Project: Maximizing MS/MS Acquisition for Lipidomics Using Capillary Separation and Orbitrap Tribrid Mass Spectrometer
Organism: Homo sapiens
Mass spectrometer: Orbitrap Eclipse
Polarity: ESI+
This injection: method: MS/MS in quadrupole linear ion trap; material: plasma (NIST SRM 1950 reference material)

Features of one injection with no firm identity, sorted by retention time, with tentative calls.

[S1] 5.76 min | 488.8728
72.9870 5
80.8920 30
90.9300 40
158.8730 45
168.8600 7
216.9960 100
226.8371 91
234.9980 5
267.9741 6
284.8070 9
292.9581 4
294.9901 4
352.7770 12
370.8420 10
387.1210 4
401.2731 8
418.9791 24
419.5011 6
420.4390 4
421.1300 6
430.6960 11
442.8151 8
Reads as inorganic or metal-containing ion. Confidence 0.65.

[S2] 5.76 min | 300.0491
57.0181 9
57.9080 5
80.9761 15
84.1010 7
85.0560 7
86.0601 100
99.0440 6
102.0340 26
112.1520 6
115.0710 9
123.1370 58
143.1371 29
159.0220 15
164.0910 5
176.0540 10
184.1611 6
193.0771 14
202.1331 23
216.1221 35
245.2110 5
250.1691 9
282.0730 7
No confident formula. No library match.

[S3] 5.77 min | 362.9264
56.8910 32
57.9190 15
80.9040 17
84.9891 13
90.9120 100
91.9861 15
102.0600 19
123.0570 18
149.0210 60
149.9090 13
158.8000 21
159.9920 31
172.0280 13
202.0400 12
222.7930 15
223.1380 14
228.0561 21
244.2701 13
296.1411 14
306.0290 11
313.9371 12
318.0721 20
Probably not a sample metabolite as such: salt cluster ion, C5H5O10Na6+. A better scan would help confirm this. Confidence 0.93.

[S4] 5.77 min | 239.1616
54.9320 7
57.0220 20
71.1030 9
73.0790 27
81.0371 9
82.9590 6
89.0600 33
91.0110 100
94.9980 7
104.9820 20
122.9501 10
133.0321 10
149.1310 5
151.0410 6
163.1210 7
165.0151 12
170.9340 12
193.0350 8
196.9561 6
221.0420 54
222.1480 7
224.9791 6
No confident formula. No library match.

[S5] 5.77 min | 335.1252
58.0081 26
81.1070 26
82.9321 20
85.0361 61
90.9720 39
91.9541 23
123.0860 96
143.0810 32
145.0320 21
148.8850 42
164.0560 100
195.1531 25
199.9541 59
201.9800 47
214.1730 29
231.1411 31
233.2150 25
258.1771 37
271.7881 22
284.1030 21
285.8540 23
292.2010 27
No confident formula. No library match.

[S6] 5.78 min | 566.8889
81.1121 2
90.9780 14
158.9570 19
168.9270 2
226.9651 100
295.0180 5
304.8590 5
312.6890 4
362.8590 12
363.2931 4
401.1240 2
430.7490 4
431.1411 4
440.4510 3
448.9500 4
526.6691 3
Reads as inorganic or metal-containing ion. Confidence 0.65.

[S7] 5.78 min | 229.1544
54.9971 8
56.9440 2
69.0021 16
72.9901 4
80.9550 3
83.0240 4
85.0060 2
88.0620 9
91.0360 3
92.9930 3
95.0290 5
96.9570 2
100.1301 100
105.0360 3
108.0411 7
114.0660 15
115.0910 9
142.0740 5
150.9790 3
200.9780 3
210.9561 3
Ion formula probably C11H21N2O3+. A better scan would help confirm this. Much of the strong signal is not assigned to this ion.

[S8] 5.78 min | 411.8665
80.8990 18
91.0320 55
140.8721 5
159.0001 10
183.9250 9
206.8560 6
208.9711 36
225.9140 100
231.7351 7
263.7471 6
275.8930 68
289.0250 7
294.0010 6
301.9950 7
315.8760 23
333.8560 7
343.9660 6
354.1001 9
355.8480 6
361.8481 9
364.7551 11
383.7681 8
Reads as inorganic or metal-containing ion. Confidence 0.65.

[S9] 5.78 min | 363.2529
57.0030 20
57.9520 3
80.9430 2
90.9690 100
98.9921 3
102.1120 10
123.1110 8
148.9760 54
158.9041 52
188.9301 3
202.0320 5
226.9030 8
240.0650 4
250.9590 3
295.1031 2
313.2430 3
Ion formula probably C22H35O4+. A better scan would help confirm this. Much of the strong signal is not assigned to this ion.

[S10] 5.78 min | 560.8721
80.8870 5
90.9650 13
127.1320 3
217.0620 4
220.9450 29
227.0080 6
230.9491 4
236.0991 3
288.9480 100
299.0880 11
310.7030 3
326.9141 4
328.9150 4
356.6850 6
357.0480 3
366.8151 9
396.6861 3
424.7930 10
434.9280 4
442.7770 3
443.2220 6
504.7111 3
Reads as inorganic or metal-containing ion. Confidence 0.65.

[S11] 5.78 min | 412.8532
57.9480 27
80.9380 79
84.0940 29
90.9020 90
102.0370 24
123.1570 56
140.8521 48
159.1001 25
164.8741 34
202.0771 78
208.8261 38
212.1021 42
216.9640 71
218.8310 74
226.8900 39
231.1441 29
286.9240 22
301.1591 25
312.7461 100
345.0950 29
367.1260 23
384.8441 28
Reads as inorganic or metal-containing ion. Confidence 0.65.

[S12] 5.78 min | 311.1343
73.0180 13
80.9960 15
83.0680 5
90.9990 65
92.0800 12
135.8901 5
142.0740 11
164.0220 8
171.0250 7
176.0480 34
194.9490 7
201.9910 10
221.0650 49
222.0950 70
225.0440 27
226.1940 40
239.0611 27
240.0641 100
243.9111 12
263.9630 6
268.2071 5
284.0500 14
Reads as siloxane background ion. A better scan would help confirm this. Confidence 0.93.

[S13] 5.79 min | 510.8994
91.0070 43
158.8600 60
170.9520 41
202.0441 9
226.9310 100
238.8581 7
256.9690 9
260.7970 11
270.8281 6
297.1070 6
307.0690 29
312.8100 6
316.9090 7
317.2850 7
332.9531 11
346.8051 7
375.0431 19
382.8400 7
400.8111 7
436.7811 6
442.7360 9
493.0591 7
Reads as inorganic or metal-containing ion. Confidence 0.65.

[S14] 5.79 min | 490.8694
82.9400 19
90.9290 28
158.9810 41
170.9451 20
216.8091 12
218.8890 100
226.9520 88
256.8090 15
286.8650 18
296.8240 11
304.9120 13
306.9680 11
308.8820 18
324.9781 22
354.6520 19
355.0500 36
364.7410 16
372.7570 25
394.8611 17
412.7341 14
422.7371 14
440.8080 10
Ion formula probably C18H7BrCl2NaO6+.

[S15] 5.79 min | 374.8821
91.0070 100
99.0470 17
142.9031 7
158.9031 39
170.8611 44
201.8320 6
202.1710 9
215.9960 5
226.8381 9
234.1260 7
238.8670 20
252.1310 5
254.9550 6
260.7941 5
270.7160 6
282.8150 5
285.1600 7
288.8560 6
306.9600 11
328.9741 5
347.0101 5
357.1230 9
Reads as inorganic or metal-containing ion. Confidence 0.65.
